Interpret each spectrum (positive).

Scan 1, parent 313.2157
253.1943; 100 = C19H25+ (C2H4O2 lost) | 313.2153; 67 = C21H29O2+ (precursor) | 211.1476; 12 = C16H19+ | 281.1892; 11 = C20H25O+ (CH4O lost)
197.1311; 5 | 159.1157; 4 = C12H15+ | 187.0215; 4 | 202.0585; 4
56.0390; 4 | 95.0858; 3 | 141.1315; 3
Result: [M+H-H2O]+ of C21H30O3; a weak lead is COC(=O)C1(C)CCCC2(C)c3ccc(C(C)C)cc3C(O)CC12 or something close to it. Class: Prenol lipids. Estimated probability 0.51. Observed at 18.8 min.
Structure candidates for C21H30O3 [M+H-H2O]+, most likely first: COC(=O)C1(C)CCCC2(C)c3ccc(C(C)C)cc3C(O)CC12 0.28 | other 0.72

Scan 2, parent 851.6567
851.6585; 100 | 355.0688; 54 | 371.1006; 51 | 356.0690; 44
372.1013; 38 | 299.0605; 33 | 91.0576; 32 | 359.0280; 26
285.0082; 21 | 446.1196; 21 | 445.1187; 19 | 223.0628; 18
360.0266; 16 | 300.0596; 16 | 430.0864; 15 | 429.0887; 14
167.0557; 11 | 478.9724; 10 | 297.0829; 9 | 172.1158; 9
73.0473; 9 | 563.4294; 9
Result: Tentative composition C48H92NaO10+. Another ion of the same compound would help confirm this. Observed at 18.9 min.

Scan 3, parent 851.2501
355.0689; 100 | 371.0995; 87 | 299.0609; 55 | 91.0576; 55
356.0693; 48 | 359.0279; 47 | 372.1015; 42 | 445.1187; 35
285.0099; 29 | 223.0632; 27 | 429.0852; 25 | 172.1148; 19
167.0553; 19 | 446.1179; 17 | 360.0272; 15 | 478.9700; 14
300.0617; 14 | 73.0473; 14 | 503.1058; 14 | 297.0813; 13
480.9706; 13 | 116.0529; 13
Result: Likely siloxane background ion. Estimated probability 0.95. Observed at 18.9 min.

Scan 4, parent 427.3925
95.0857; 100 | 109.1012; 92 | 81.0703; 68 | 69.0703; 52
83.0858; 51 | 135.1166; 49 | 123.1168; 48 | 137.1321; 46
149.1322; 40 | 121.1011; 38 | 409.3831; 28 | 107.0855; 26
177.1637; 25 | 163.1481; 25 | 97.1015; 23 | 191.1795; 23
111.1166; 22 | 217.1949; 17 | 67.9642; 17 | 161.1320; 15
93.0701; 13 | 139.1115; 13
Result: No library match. No confident formula. Precursor loses H2O to 409.3831. By mass alone: 163.1481 C12H19+, 161.1320 C12H17+, 149.1322 C11H17+, 139.1115 C9H15O+, 137.1321 C10H17+, 135.1166 C10H15+, 123.1168 C9H15+, 121.1011 C9H13+, 111.1166 C8H15+, 109.1012 C8H13+, 107.0855 C8H11+, 97.1015 C7H13+, 95.0857 C7H11+, 93.0701 C7H9+, 83.0858 C6H11+. Observed at 19.1 min.

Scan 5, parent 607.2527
607.2536; 100 = C35H35N4O6+ (precursor) | 547.2327; 20 = C33H31N4O4+ (C2H4O2 lost) | 495.2650; 10 = C32H35N2O3+ | 551.3268; 5
439.2015; 5 = C28H27N2O3+ | 575.2280; 3 = C34H31N4O5+ (CH4O lost) | 579.2584; 2 = C34H35N4O5+ (CO lost) | 383.1405; 1
301.2128; 1 | 547.3145; 1 | 503.2436; 1 | 403.1845; 1
513.0732; 1 | 522.2264; 1 = C33H32NO5+ (C2H3N3O lost) | 57.0704; 1 = C4H9+ | 535.2667; 1
316.2840; 1 | 76.9758; 1 | 531.0982; 1 | 53.9321; 1
109.1008; 1
Result: Ion C35H35N4O6+, likely [M+H]+ of C35H34N4O6; structure open. Class: Tetrapyrroles and derivatives. Estimated probability 0.88. Observed at 19.3 min.
Structure candidates for C35H34N4O6 [M+H]+, most likely first: C=Cc1c(C)c2cc3nc(cc4[nH]c(cc5nc(cc1[nH]2)C(C)=C5CCC(=O)O)c(C)c4C=CC(=O)O)C(CCC(=O)O)=C3C 0.30 | other 0.70

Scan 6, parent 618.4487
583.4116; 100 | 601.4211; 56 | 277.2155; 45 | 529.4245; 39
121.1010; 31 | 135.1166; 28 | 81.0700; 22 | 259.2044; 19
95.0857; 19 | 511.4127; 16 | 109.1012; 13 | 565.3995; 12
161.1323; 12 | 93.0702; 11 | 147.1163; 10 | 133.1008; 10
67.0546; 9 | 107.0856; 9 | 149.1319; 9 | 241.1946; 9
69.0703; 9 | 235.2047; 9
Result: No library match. Tentative formulas, best first: C33H65NO7P+, score 0.38. Precursor loses H2O + NH3 to 583.4116. By mass alone: 161.1323 C12H17+, 149.1319 C11H17+, 147.1163 C11H15+, 135.1166 C10H15+, 133.1008 C10H13+, 121.1010 C9H13+, 109.1012 C8H13+, 107.0856 C8H11+, 95.0857 C7H11+, 93.0702 C7H9+, 81.0700 C6H9+, 67.0546 C5H7+. Observed at 19.7 min.

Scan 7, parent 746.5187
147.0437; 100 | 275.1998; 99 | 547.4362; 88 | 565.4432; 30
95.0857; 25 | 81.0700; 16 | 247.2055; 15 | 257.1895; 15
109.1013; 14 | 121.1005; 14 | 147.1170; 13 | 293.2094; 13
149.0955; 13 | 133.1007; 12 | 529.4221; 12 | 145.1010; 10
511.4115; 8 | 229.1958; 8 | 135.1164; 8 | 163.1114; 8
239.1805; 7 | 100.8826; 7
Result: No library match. No confident formula. By mass alone: 163.1114 C11H15O+, 149.0955 C10H13O+, 147.1170 C11H15+, 145.1010 C11H13+, 135.1164 C10H15+, 133.1007 C10H13+, 109.1013 C8H13+, 95.0857 C7H11+, 81.0700 C6H9+. Observed at 20.0 min.

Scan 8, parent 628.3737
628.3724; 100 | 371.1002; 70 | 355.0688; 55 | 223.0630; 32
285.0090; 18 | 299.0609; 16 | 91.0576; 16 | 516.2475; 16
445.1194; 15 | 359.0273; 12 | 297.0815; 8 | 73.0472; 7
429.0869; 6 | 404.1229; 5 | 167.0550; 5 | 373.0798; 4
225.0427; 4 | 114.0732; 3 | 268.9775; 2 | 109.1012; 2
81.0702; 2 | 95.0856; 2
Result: Likely siloxane background ion. Estimated probability 0.95. Observed at 20.5 min.

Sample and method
Organism or sample type: Solanum caavurana
MS platform: Q Exactive Plus
Preparation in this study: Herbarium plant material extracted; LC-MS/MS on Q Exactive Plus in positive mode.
Run details: method: positive mode, Q Exactive Plus; material: herbarium plant specimen
Project: RFA Herbarium Solanum samples 2018
Keywords: Solanum, Herbarium
